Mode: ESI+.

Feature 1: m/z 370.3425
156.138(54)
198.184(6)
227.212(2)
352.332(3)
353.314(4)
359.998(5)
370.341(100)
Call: Ion formula probably C21H44N3O2+. Confidence 0.73. RT = 6.5 min

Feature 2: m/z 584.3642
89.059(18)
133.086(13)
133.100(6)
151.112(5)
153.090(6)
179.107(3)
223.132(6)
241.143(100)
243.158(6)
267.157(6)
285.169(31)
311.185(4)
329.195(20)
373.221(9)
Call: Small ions: 89.059 C4H9O2+. Often a marker: 89.059 (polyethylene glycol unit); isomers are possible. No confident formula. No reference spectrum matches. RT = 6.8 min

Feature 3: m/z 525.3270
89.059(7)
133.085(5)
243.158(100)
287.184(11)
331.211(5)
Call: Ion formula probably C25H49O11+. Confidence 0.50. RT = 6.9 min

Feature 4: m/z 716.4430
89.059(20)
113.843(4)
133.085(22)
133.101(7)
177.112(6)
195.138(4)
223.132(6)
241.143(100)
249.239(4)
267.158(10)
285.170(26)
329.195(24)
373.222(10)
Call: Small ions: 89.059 C4H9O2+. Often a marker: 89.059 (polyethylene glycol unit); isomers are possible. Tentative formulas, best first: C33H66NO15+ 0.61. The first would be C33H62O15 as [M+NH4]+. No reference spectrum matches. RT = 6.9 min

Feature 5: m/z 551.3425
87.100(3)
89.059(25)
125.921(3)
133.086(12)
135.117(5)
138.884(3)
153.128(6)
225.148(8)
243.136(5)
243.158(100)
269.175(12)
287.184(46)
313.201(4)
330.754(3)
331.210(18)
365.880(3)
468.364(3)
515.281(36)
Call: Ion formula probably C27H51O11+. This ion alone may not settle the call. Confidence 0.81. RT = 7.0 min

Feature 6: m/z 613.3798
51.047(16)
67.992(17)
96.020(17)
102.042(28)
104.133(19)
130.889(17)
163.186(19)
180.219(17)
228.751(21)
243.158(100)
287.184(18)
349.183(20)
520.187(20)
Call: Composition C29H57O13+; not identified further. This ion alone may not settle the call. RT = 7.0 min

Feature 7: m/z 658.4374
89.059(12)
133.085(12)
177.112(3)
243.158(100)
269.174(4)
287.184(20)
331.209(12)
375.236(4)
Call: Small ions: 89.059 C4H9O2+. Tentative formulas, best first: C31H64NO13+ 0.51. The first would be C31H60O13 as [M+NH4]+. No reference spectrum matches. RT = 7.0 min

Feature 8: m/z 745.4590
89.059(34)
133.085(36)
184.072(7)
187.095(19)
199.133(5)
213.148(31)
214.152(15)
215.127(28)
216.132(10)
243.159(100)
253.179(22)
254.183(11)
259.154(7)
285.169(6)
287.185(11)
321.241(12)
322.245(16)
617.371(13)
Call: Ion formula probably C35H69O16+. This ion alone may not settle the call. Confidence 0.86. RT = 7.2 min

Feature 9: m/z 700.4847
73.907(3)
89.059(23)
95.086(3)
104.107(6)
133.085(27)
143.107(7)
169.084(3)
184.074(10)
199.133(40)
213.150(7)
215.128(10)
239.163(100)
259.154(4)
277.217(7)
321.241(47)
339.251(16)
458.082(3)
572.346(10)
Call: Small ions: 143.107 C8H15O2+, 104.107 C5H14NO+, 89.059 C4H9O2+. Often a marker: 89.059 (polyethylene glycol unit); isomers are possible. No confident formula. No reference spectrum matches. RT = 7.2 min

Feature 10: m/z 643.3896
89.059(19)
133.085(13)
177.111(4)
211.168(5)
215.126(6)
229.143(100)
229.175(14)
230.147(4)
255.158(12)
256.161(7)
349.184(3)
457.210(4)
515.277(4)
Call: Likely formula C30H58O14 ([M+H]+, ion C30H59O14+). Confidence 0.79. RT = 7.3 min.
Chance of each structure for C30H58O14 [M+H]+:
  O=C(O)CCCCCCCCC(=O)OCCOCCOCCOCCOCCOCCOCCOCCOCCOCCO (in silico) (0.15)
  CCC(C)(CC(C)(C)C(=O)OCCOCCOCCOCCOCCOCCOCCOCCOCCOCCO)C(=O)O (0.09)
  other (0.76)

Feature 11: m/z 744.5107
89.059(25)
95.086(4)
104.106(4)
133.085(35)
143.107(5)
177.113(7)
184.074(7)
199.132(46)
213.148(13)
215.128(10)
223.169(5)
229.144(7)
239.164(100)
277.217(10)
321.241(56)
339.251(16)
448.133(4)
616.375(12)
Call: Small ions: 89.059 C4H9O2+. Often a marker: 89.059 (polyethylene glycol unit); isomers are possible. No confident formula. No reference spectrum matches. RT = 7.3 min

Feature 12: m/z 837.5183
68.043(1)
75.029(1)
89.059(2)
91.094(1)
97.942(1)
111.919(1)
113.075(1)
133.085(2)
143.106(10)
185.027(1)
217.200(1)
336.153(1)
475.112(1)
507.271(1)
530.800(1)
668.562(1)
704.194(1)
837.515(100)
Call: Small ions: 143.106 C8H15O2+, 89.059 C4H9O2+. Often a marker: 89.059 (polyethylene glycol unit); isomers are possible. No confident formula. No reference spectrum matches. RT = 7.3 min

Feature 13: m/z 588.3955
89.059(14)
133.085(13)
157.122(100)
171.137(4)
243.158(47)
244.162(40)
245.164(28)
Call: [M+NH4]+ of C27H54O12; best candidate, uncertain: CCCCCCC(=O)OCCOCCOCCOCCOCCOCCOCCOCCOCCOCCO. Confidence 0.50. RT = 7.7 min.
Chance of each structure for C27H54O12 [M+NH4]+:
  CCCCCCC(=O)OCCOCCOCCOCCOCCOCCOCCOCCOCCOCCO (0.50)
  other (0.50)

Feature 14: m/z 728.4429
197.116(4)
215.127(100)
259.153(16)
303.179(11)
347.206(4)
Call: Likely formula C34H62O15 ([M+NH4]+, ion C34H66NO15+). Confidence 0.76. RT = 7.8 min.
Chance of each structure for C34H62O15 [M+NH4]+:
  O=C(O)CCCCCCCC(=O)OCCOCCOCCOCCOCCOCCOCCOCCOC(=O)CCCCCCCC(=O)O (in silico) (0.15)
  other (0.85)

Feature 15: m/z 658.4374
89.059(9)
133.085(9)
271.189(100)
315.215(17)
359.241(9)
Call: Small ions: 89.059 C4H9O2+. No confident formula. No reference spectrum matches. RT = 8.0 min

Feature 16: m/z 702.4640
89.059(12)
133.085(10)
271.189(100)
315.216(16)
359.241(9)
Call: Small ions: 89.059 C4H9O2+. Tentative formulas, best first: C33H68NO14+ 0.41. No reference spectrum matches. RT = 8.0 min

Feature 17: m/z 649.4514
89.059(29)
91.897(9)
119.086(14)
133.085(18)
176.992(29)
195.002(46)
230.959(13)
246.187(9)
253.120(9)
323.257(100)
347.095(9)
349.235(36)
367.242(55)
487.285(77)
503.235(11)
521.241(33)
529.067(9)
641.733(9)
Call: Ion formula probably C32H66NaO11+. This ion alone may not settle the call. RT = 8.4 min

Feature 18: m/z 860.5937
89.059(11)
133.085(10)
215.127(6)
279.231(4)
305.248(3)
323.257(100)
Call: Small ions: 89.059 C4H9O2+. No confident formula. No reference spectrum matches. RT = 8.4 min

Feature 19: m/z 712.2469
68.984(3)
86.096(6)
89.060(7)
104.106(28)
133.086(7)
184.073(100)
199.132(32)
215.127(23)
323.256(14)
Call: Small ions: 104.106 C5H14NO+, 89.060 C4H9O2+, 86.096 C5H12N+. Often a marker: 104.106 (choline); isomers are possible. Tentative formulas, best first: C32H42NO17+ 0.33. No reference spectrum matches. RT = 8.4 min

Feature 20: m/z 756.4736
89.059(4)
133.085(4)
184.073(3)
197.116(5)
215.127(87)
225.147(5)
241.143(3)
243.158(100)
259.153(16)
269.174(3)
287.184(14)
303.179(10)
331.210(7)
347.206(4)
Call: Tentative formulas, best first: C36H70NO15+ 0.44. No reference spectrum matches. RT = 8.5 min

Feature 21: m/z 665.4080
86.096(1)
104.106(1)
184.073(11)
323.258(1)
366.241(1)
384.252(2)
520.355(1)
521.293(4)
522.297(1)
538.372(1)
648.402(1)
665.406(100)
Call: Small ions: 104.106 C5H14NO+, 86.096 C5H12N+. No confident formula. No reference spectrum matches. RT = 8.5 min

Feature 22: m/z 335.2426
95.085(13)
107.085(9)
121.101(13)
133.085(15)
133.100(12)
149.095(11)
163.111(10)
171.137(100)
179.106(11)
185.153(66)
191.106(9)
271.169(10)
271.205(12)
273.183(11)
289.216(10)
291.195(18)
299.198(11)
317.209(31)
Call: Likely formula C17H34O6 ([M+H]+, ion C17H35O6+). This scan alone may not settle the call. Confidence 0.80. RT = 8.6 min.
Chance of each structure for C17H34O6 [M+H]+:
  2-[2-[2-(2-methoxyethoxy)ethoxy]ethoxy]ethyl octanoate, CCCCCCCC(=O)OCCOCCOCCOCCOC (0.12)
  2-[2-[2-(2-hydroxyethoxy)ethoxy]ethoxy]ethyl nonanoate, CCCCCCCCC(=O)OCCOCCOCCOCCO (0.04)
  other (0.84)

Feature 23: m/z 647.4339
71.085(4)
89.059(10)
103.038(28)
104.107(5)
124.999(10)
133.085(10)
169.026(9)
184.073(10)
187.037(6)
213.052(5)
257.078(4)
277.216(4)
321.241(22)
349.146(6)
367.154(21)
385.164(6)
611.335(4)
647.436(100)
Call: Small ions: 104.107 C5H14NO+, 103.038 C4H7O3+, 89.059 C4H9O2+. Often a marker: 104.107 (choline), 89.059 (polyethylene glycol unit); isomers are possible. No confident formula. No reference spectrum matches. RT = 9.0 min

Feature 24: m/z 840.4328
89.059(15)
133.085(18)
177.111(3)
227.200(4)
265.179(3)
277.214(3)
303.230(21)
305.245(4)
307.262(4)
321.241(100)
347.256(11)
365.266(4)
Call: Small ions: 89.059 C4H9O2+. Often a marker: 89.059 (polyethylene glycol unit); isomers are possible. No confident formula. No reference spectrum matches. RT = 10.2 min

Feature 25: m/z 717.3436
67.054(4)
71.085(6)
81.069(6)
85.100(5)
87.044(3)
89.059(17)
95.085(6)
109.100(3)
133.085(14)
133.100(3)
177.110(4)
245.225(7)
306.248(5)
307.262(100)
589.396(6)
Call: Small ions: 95.085 C7H11+, 89.059 C4H9O2+, 81.069 C6H9+. Often a marker: 89.059 (polyethylene glycol unit); isomers are possible. No confident formula. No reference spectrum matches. RT = 10.2 min

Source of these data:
Source given for the study: environmental samples
Instrument: LTQ Orbitrap Elite
Preparation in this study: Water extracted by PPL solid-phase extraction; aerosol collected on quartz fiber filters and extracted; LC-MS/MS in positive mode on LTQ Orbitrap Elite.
Material: seawater or river water
Latitude and longitude as deposited: 32.63 N, 117.14 W
Setting: surf zone
Method: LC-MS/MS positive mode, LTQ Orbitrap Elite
Extract: PPL solid-phase extraction
Data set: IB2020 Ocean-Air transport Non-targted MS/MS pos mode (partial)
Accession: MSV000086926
